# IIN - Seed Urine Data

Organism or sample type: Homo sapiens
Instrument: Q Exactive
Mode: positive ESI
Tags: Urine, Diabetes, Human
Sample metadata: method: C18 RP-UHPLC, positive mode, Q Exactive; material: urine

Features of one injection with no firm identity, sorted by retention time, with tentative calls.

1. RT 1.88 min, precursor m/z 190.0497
(58.066, 45), (61.040, 202), (72.081, 59), (84.045, 89), (85.028, 76) <C4H5O2+>
(86.096, 58), (88.076, 73), (88.953, 29), (111.043, 27), (114.055, 44)
(117.070, 28), (119.030, 29), (129.054, 57), (130.050, 181), (131.085, 25)
(137.041, 51), (139.983, 27), (144.102, 148), (145.101, 81), (147.025, 208)
(148.026, 72), (149.023, 26), (149.972, 30), (162.055, 1000) <C9H8NO2+ (CO lost)>, (167.024, 28)
(167.982, 83), (172.097, 149), (190.050, 835) <C10H8NO3+ precursor>
Annotation?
Likely formula C10H7NO3 ([M+H]+, ion C10H8NO3+).
Chance of each structure for C10H7NO3 [M+H]+: Kynurenic acid, O=C(O)c1cc(=O)c2ccccc2[nH]1 (0.34); 8-hydroxy-2-quinolinecarboxylic acid, O=C(O)c1ccc2cccc(O)c2n1 (0.04); none of these (0.62)

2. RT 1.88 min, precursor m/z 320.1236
(70.029, 130) <C3H4NO+>, (72.081, 53) <C4H10N+>, (85.028, 40) <C4H5O2+>, (86.097, 212) <C5H12N+>, (93.070, 40)
(99.027, 103), (99.055, 51) <C4H7N2O+>, (120.081, 1000) <C8H10N+>, (127.050, 128) <C5H7N2O2+>, (142.018, 109)
(146.061, 41) <C9H8NO+>, (155.045, 192) <C6H7N2O3+>, (158.084, 38), (159.092, 141) <C10H11N2+>, (160.028, 348)
(166.086, 225) <C9H12NO2+>, (178.038, 120) <C8H6N2O3+•>, (184.040, 38), (188.071, 367) <C11H10NO2+>, (202.050, 128) <C11H8NO3+>
(203.106, 58) <C13H15O2+>, (205.098, 113) <C11H13N2O2+>, (207.102, 109) <C12H15O3+>, (215.997, 38), (231.101, 47) <C14H15O3+ (CH3N3O2 lost)>
(267.122, 110) <C12H17N3O4+•>, (274.119, 244) <C14H16N3O3+ (CH2O2 lost)>, (320.123, 53) <C15H18N3O5+ precursor>
Identity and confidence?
Likely formula C15H17N3O5 ([M+H]+, ion C15H18N3O5+).
Chance of each structure for C15H17N3O5 [M+H]+: aspartyltryptophan, NC(CC(=O)O)C(=O)NC(Cc1c[nH]c2ccccc12)C(=O)O (0.19); none of these (0.81)

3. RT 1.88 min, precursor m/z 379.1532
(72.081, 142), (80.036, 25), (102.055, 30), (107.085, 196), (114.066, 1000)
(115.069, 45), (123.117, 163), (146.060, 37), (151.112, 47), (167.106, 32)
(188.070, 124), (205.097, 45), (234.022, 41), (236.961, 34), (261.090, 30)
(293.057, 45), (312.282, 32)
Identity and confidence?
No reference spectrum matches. No formula scored well. Fragments with one fitting formula: 123.117 C9H15+, 114.066 C4H8N3O+, 107.085 C8H11+, 72.081 C4H10N+.

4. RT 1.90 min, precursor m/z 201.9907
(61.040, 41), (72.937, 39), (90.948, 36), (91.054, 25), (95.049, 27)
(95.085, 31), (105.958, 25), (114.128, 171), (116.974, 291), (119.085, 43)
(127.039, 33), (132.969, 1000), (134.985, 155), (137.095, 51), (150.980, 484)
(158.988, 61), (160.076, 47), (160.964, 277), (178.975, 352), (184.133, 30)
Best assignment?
Reads as inorganic or metal-containing ion.

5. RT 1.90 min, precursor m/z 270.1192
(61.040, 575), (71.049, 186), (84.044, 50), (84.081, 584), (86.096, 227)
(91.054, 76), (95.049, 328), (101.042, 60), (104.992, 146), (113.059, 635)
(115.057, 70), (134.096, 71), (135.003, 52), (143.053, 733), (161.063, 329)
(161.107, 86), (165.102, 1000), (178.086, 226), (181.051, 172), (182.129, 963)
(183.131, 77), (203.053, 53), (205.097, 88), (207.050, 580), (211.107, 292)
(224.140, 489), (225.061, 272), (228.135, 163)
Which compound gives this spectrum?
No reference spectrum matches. No formula scored well. Mass differences fit C2H7N to 225.061. Fragments with one fitting formula: 161.107 C10H13N2+, 134.096 C9H12N+, 71.049 C4H7O+.

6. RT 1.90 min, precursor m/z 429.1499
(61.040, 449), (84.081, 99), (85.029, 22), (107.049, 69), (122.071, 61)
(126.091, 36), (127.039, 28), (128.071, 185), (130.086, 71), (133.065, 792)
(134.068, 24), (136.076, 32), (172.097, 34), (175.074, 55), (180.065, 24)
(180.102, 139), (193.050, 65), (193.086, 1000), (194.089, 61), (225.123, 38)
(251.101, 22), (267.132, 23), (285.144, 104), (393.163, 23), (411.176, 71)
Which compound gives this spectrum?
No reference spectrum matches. Candidate ion formulas, none certain: C18H25N2O10+, score 0.63. If right, neutral C18H24N2O10, [M+H]+. If C18H25N2O10+: main product ions: 285.144 C13H21N2O5+, 193.086 C11H13O3+, 193.050 C10H9O4+, 180.102 C10H14NO2+, 175.074 C11H11O2+, 133.065 C9H9O+, 130.086 C6H12NO2+, 128.071 C6H10NO2+, 107.049 C7H7O+, 84.081 C5H10N+.

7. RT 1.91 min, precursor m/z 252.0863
(61.040, 73), (69.070, 21), (74.024, 162) <C2H4NO2+>, (88.039, 539) <C3H6NO2+>, (91.054, 943) <C7H7+>
(95.085, 42) <C7H11+>, (116.034, 257) <C4H6NO3+>, (117.033, 22), (123.080, 147) <C8H11O+>, (133.065, 21)
(134.045, 1000) <C4H8NO4+>, (137.060, 22), (143.070, 35), (145.028, 428) <C9H5O2+>, (151.075, 250) <C9H11O2+>
(164.118, 24), (168.947, 40), (177.055, 939) <C10H9O3+ (C2H5NO2 lost)>, (206.081, 35), (206.126, 22)
(211.107, 76), (217.107, 74), (234.076, 74) <C12H12NO4+ (H2O lost)>, (252.084, 24) <C12H14NO5+ precursor>
Which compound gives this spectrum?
Likely formula C12H13NO5 ([M+H]+, ion C12H14NO5+). A better scan would help confirm this.
Chance of each structure for C12H13NO5 [M+H]+: Phenylacetylaspartic acid, O=C(O)CC(NC(=O)Cc1ccccc1)C(=O)O (0.18); Prolipyrone C, CC(=CC(=O)NCC(=O)O)c1ccc(C)c(=O)o1 (0.04); N-feruloylglycine, COc1cc(C=CC(=O)NCC(=O)O)ccc1O (0.03); none of these (0.75)

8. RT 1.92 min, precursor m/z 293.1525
(60.081, 399) <C3H10N+>, (61.040, 149), (76.022, 92) <C2H6NS+>, (85.065, 116) <C5H9O+>, (88.860, 59)
(93.070, 91) <C7H9+>, (95.042, 61), (95.908, 60), (97.005, 63), (97.011, 70) <C5H5S+>
(107.085, 63) <C8H11+>, (118.032, 82) <C4H8NOS+>, (119.085, 71) <C9H11+>, (122.027, 766) <C3H8NO2S+>, (130.050, 79) <C5H8NO3+>
(137.059, 68) <C8H9O2+>, (143.994, 156), (144.997, 93), (145.990, 633), (149.096, 94) <C10H13O+>
(151.075, 94) <C9H11O2+>, (164.001, 90) <C4H6NO4S+>, (164.038, 1000) <C5H10NO3S+>, (197.080, 68), (215.091, 77)
(232.985, 82), (250.900, 69), (275.131, 68)
What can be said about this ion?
Ion formula probably C12H25N2O4S+.

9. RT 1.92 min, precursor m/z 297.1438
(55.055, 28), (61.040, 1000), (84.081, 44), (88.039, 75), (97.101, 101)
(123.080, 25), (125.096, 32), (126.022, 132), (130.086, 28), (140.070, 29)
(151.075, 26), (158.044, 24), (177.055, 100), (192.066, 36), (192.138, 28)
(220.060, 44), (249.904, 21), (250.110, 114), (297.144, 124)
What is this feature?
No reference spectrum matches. Candidate ion formulas, none certain: C14H21N2O5+, score 0.79. If right, neutral C14H20N2O5, [M+H]+. If C14H21N2O5+: main product ions: 220.060 C11H10NO4+, 177.055 C10H9O3+, 97.101 C7H13+, 88.039 C3H6NO2+, 84.081 C5H10N+.

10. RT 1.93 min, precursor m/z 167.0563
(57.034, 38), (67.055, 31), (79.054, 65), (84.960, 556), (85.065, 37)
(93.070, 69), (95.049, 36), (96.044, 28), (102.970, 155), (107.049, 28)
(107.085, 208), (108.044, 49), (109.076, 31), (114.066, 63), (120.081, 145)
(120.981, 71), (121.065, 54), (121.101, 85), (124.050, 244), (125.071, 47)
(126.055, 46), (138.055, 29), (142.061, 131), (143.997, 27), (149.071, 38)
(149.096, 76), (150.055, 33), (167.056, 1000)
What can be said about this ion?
Likely formula C6H6N4O2 ([M+H]+, ion C6H7N4O2+).

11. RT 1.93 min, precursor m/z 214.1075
(61.040, 573), (72.081, 780) <C4H10N+>, (81.070, 117) <C6H9+>, (88.076, 150) <C4H10NO+>, (91.054, 113) <C7H7+>
(93.070, 105) <C7H9+>, (95.085, 121) <C7H11+>, (105.070, 276) <C8H9+>, (107.085, 134) <C8H11+>, (109.065, 107) <C7H9O+>
(111.080, 224) <C7H11O+>, (123.080, 130) <C8H11O+ (C2H5NO3 lost)>, (135.007, 120), (137.060, 157) <C8H9O2+ (C2H7NO2 lost)>, (149.107, 120)
(151.075, 296) <C9H11O2+ (CH5NO2 lost)>, (151.112, 124), (154.065, 458), (168.081, 1000), (168.102, 376) <C9H14NO2+ (CH2O2 lost)>
(169.086, 114), (175.096, 328) <C8H15O4+ (C2HN lost)>, (179.070, 123) <C10H11O3+ (H2O + NH3 lost)>, (191.983, 146), (196.076, 119)
(196.095, 199), (196.133, 315), (214.107, 352) <C10H16NO4+ precursor>
Best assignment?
The ion is C10H16NO4+.

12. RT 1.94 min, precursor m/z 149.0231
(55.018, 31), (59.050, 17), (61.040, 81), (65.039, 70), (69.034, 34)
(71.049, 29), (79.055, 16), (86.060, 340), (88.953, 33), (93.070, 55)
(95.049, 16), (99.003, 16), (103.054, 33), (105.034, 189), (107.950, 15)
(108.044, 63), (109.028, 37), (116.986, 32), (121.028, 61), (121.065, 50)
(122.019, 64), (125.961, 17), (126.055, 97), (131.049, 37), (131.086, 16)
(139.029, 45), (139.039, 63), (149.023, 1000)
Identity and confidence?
Ion formula probably C8H5O3+.

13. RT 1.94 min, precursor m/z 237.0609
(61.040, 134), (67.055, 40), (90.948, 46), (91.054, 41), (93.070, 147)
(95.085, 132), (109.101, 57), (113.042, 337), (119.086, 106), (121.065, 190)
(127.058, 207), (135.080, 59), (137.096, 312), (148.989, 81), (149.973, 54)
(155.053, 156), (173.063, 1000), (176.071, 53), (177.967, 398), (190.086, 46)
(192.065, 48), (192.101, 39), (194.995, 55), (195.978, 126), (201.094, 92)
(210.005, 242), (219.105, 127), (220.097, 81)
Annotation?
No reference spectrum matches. No formula scored well.

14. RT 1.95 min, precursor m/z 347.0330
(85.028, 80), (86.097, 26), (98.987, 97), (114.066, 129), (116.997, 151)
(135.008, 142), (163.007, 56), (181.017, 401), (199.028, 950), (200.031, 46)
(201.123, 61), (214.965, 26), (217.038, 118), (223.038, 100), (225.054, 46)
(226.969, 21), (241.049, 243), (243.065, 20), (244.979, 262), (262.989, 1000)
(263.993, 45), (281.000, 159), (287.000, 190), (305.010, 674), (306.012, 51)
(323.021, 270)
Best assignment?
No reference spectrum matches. No formula scored well. Fragments with one fitting formula: 114.066 C4H8N3O+, 85.028 C4H5O2+.

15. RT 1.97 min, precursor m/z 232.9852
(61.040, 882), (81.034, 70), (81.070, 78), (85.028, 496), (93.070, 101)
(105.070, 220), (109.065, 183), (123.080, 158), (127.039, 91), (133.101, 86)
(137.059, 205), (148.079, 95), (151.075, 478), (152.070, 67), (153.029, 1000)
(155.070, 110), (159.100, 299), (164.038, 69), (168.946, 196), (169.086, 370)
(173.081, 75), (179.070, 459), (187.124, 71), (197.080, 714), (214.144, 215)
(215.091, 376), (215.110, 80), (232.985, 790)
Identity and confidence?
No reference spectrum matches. No formula scored well. Mass differences fit SO3 to 153.029. Fragments with one fitting formula: 85.028 C4H5O2+, 81.034 C5H5O+.
